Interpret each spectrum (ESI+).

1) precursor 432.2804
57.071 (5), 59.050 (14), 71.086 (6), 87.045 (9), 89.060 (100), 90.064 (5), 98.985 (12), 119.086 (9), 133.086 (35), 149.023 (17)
Low-mass fragments fit 119.086 C9H11+, 89.060 C4H9O2+, 87.045 C4H7O2+, 71.086 C5H11+, 59.050 C3H7O+, 57.071 C4H9+. Retention 3670 s.

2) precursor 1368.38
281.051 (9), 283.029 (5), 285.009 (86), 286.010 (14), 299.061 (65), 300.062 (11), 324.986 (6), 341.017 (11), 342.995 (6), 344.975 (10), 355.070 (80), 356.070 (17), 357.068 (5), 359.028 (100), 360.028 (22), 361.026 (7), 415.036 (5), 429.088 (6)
Reads as siloxane background ion. Estimated probability 0.95. Retention 3675 s.

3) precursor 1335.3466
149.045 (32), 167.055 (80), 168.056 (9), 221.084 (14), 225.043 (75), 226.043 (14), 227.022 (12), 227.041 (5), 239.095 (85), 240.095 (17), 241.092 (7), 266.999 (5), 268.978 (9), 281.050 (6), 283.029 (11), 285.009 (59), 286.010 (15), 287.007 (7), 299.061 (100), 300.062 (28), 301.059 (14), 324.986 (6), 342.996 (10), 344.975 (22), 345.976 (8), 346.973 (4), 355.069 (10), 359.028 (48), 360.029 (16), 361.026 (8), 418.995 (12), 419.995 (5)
Reads as siloxane background ion. Estimated probability 0.95. Retention 3676 s.

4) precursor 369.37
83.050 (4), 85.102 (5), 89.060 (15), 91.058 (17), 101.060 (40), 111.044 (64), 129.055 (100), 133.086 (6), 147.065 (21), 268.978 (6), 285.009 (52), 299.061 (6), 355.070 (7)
Low-mass fragments fit 129.055 C6H9O3+, 111.044 C6H7O2+, 101.060 C5H9O2+, 89.060 C4H9O2+. Retention 3672 s.

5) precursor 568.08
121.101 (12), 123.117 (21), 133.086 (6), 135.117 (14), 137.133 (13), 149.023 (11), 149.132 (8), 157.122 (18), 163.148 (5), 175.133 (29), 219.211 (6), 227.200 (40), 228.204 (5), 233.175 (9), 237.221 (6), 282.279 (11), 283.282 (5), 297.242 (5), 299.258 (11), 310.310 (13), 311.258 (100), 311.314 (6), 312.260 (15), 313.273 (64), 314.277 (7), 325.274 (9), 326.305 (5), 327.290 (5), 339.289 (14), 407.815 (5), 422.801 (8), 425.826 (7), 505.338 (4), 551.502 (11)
Low-mass fragments fit 163.148 C12H19+, 137.133 C10H17+, 135.117 C10H15+, 123.117 C9H15+, 121.101 C9H13+. Retention 3676 s.

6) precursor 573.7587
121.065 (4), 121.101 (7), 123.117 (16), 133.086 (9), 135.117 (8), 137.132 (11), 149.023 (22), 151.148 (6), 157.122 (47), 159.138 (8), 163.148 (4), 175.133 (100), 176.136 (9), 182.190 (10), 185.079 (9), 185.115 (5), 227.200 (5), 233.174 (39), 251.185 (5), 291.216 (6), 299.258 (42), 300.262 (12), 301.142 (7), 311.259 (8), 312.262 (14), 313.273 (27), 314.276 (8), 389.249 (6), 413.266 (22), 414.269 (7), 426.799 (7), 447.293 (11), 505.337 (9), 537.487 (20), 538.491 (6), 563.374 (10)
Low-mass fragments fit 137.132 C10H17+, 135.117 C10H15+, 123.117 C9H15+, 121.101 C9H13+. Retention 3676 s.

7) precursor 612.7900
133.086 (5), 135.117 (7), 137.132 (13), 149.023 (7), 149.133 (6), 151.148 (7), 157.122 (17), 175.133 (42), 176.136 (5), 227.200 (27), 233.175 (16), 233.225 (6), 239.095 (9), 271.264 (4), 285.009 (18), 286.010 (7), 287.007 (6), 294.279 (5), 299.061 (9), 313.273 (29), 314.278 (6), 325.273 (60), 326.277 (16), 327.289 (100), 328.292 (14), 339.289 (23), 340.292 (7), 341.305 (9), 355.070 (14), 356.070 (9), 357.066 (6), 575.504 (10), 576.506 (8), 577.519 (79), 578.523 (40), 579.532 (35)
Low-mass fragments fit 149.133 C11H17+, 135.117 C10H15+. Retention 3678 s.

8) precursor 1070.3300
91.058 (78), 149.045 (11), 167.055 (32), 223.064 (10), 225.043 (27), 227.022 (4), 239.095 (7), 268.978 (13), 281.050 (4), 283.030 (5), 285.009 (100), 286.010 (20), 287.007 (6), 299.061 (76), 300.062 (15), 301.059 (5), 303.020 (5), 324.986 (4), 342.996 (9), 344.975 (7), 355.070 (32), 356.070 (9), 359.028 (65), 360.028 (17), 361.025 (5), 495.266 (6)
Reads as siloxane background ion. Estimated probability 0.95. Retention 3678 s.

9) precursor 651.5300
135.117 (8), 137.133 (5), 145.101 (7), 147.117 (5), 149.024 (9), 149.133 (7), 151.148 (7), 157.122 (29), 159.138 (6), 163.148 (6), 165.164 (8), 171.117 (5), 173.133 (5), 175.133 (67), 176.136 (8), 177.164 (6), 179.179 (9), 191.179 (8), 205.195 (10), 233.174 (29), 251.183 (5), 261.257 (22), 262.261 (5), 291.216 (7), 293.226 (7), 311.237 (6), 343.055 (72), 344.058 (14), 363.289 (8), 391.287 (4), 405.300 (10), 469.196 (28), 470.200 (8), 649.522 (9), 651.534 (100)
Low-mass fragments fit 173.133 C13H17+, 163.148 C12H19+, 151.148 C11H19+, 149.133 C11H17+, 145.101 C11H13+, 137.133 C10H17+. Retention 3679 s.

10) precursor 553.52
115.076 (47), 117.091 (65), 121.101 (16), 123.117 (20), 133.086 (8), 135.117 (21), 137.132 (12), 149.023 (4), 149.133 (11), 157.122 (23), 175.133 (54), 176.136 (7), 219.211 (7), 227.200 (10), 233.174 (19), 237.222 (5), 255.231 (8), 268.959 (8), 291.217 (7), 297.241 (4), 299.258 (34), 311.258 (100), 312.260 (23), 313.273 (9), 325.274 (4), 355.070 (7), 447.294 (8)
Low-mass fragments fit 149.133 C11H17+, 135.117 C10H15+, 123.117 C9H15+, 121.101 C9H13+, 117.091 C6H13O2+, 115.076 C6H11O2+. Retention 3676 s.

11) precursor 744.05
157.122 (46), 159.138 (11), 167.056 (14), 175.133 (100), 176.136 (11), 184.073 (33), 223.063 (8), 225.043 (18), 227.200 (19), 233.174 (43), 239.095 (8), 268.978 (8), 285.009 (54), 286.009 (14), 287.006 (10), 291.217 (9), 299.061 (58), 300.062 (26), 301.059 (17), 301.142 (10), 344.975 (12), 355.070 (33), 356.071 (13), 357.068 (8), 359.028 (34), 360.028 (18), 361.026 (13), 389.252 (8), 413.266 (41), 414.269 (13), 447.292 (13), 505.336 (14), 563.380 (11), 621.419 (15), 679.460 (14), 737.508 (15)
Reads as siloxane background ion. Estimated probability 0.95. Retention 3674 s.

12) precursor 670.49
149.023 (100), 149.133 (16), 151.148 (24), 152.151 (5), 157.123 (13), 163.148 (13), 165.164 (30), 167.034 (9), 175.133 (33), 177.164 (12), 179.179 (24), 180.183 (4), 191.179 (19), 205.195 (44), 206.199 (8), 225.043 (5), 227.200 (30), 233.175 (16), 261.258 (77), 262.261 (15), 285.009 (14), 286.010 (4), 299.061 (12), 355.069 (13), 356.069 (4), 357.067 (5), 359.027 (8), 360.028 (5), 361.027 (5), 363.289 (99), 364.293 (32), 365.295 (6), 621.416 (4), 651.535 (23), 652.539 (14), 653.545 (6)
Low-mass fragments fit 165.164 C12H21+, 163.148 C12H19+, 151.148 C11H19+, 149.133 C11H17+. Retention 3672 s.

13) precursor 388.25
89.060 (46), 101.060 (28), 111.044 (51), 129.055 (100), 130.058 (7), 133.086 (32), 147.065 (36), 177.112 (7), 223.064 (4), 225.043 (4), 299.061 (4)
Low-mass fragments fit 129.055 C6H9O3+, 111.044 C6H7O2+, 101.060 C5H9O2+, 89.060 C4H9O2+. Retention 3671 s.

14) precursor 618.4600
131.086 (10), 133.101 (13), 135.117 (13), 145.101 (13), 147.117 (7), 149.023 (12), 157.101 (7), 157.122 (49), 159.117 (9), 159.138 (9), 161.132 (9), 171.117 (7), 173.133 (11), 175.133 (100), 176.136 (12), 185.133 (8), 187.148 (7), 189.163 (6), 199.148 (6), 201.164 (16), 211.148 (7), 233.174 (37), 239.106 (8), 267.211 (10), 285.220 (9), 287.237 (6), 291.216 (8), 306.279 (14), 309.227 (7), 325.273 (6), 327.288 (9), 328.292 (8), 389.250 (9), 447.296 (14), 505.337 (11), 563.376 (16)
Low-mass fragments fit 157.101 C12H13+, 147.117 C11H15+, 145.101 C11H13+, 135.117 C10H15+, 131.086 C10H11+. Retention 3678 s.

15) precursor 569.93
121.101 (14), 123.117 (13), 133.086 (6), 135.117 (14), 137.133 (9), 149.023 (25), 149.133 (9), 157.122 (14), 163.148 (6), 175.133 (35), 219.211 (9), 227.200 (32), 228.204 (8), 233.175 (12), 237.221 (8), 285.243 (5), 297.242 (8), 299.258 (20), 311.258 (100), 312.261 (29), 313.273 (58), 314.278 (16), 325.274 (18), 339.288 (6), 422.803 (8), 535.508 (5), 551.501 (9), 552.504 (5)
Low-mass fragments fit 163.148 C12H19+, 149.133 C11H17+, 137.133 C10H17+, 123.117 C9H15+, 121.101 C9H13+. Retention 3673 s.

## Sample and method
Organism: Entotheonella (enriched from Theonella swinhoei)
Instrument: Q Exactive
Preparation in this study: Whole sponge extracts and extracts of Entotheonella-enriched cell fractions from differential centrifugation; UPLC-MS/MS or nanoLC-MS/MS on a Q Exactive.
Title: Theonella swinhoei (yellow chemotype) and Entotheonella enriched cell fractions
